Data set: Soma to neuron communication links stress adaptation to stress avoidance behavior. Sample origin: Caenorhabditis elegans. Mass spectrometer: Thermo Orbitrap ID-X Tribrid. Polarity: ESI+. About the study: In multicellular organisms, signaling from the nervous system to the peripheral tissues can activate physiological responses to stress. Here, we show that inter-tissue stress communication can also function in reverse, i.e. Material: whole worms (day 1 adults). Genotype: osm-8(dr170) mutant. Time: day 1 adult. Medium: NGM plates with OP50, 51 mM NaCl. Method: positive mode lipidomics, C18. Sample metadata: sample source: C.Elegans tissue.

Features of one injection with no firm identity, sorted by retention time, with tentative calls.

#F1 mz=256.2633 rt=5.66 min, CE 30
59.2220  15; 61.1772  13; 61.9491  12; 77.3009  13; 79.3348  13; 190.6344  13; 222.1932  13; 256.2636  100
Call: Ion formula probably C16H34NO+. Possibly formed in the source. The spectrum may be mixed.

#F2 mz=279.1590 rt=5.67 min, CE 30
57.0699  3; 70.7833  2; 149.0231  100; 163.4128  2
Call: Ion formula C16H23O4+; adduct and structure open. Likely class: Benzene and substituted derivatives. This scan alone may not settle the call. (p = 0.98).
Candidates for C16H22O4 [M+H]+, with the chance of each: Dibutyl phthalate, CCCCOC(=O)c1ccccc1C(=O)OCCCC, p=0.23; Diisobutyl phthalate, CC(C)COC(=O)c1ccccc1C(=O)OCC(C)C, p=0.03; something else, p=0.74
Assigned peaks: 149.0231 = C8H5O3+

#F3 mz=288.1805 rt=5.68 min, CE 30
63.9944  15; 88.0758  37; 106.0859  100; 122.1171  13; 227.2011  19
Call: Ion formula C14H26NO5+; adduct and structure open. This scan alone may not settle the call. (p = 0.96) The spectrum may be mixed.
Assigned peaks: 106.0859 = C4H12NO2+; 88.0758 = C4H10NO+; 63.9944 = C4O+•

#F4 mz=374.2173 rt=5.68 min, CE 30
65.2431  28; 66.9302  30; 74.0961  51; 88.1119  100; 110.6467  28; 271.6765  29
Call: Ion formula probably C18H32NO7+. This scan alone may not settle the call. (p = 0.83) The spectrum may be mixed.
Assigned peaks: 88.1119 = C5H14N+; 74.0961 = C4H12N+

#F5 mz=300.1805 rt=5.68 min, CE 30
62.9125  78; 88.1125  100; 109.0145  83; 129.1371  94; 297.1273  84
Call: Ion formula probably C15H26NO5+. This ion alone may not settle the call. Some main peaks are unassigned, so the spectrum may be mixed.

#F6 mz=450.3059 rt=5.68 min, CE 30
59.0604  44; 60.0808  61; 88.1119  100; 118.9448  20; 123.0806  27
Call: Ion formula probably C22H44NO8+. This ion alone may not settle the call. (p = 0.60) The spectrum may be mixed.
Assigned peaks: 123.0806 = C8H11O+; 88.1119 = C5H14N+; 60.0808 = C3H10N+

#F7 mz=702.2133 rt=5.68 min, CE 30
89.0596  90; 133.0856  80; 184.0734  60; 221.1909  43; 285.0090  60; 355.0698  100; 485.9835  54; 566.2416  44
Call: Reads as siloxane background ion. This scan alone may not settle the call. (p = 0.93)

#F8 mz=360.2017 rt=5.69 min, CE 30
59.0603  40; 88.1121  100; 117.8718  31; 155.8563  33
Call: Ion formula probably C17H30NO7+. This scan alone may not settle the call. The spectrum may be mixed.

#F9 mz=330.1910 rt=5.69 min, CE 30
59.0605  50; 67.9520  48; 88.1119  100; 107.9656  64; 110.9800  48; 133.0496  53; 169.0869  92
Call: Ion formula C16H28NO6+; adduct and structure open. This scan alone may not settle the call. The spectrum may be mixed.

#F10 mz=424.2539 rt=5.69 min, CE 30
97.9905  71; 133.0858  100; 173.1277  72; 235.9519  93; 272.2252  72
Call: Ion formula probably C19H38NO9+. This ion alone may not settle the call. Some main peaks are unassigned, so the spectrum may be mixed. The spectrum may be mixed.

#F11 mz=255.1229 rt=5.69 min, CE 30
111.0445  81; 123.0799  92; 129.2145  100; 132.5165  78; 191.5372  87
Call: Ion formula probably C13H19O5+. This scan alone may not settle the call. Some main peaks are unassigned, so the spectrum may be mixed. The spectrum may be mixed.

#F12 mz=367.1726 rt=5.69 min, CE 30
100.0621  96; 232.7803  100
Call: Ion formula C17H28NaO7+; adduct and structure open. This ion alone may not settle the call. Some main peaks are unassigned, so the spectrum may be mixed. The spectrum may be mixed.

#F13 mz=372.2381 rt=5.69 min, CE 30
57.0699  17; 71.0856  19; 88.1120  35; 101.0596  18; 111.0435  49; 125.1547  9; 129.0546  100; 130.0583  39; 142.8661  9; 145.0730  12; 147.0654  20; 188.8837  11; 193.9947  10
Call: Ion formula probably C19H34NO6+. This scan alone may not settle the call. (p = 0.70) The spectrum may be mixed.
Assigned peaks: 147.0654 = C6H11O4+; 129.0546 = C6H9O3+; 111.0435 = C6H7O2+; 101.0596 = C5H9O2+; 88.1120 = C5H14N+; 71.0856 = C5H11+; 57.0699 = C4H9+

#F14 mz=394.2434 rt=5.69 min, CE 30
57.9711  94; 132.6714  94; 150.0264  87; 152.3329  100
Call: Ion formula probably C18H36NO8+. This scan alone may not settle the call. Some main peaks are unassigned, so the spectrum may be mixed. The spectrum may be mixed.

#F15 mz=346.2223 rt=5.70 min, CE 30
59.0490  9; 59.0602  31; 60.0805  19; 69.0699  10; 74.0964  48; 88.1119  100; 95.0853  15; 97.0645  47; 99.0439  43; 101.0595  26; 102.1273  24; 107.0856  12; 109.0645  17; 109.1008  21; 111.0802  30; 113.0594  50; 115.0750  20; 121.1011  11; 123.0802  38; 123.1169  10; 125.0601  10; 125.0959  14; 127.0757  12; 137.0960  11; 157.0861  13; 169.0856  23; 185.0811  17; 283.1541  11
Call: Ion formula probably C17H32NO6+. This scan alone may not settle the call. (p = 0.87).
Assigned peaks: 283.1541 = C15H23O5+ (loss of C2H9NO); 185.0811 = C9H13O4+; 169.0856 = C9H13O3+; 157.0861 = C8H13O3+; 137.0960 = C9H13O+; 127.0757 = C7H11O2+; 125.0959 = C8H13O+; 125.0601 = C7H9O2+; 123.1169 = C9H15+; 123.0802 = C8H11O+; 121.1011 = C9H13+; 115.0750 = C6H11O2+; 113.0594 = C6H9O2+; 111.0802 = C7H11O+; 109.1008 = C8H13+; 109.0645 = C7H9O+; 107.0856 = C8H11+; 102.1273 = C6H16N+; 101.0595 = C5H9O2+; 99.0439 = C5H7O2+; 97.0645 = C6H9O+; 95.0853 = C7H11+; 88.1119 = C5H14N+; 74.0964 = C4H12N+; 69.0699 = C5H9+; 60.0805 = C3H10N+; 59.0490 = C3H7O+

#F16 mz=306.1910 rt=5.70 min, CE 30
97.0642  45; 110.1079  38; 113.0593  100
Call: Ion formula probably C14H28NO6+. (p = 0.89).
Assigned peaks: 113.0593 = C6H9O2+; 97.0642 = C6H9O+

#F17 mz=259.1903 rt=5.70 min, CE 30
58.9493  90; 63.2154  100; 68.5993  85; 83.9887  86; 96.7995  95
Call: Ion formula C14H27O4+; adduct and structure open. This scan alone may not settle the call. Some main peaks are unassigned, so the spectrum may be mixed.

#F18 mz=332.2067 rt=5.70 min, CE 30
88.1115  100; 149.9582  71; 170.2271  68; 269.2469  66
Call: Ion formula probably C16H30NO6+. This scan alone may not settle the call. Some main peaks are unassigned, so the spectrum may be mixed.

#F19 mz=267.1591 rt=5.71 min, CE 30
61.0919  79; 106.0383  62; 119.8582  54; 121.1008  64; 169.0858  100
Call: Ion formula probably C15H23O4+. The spectrum may be mixed.
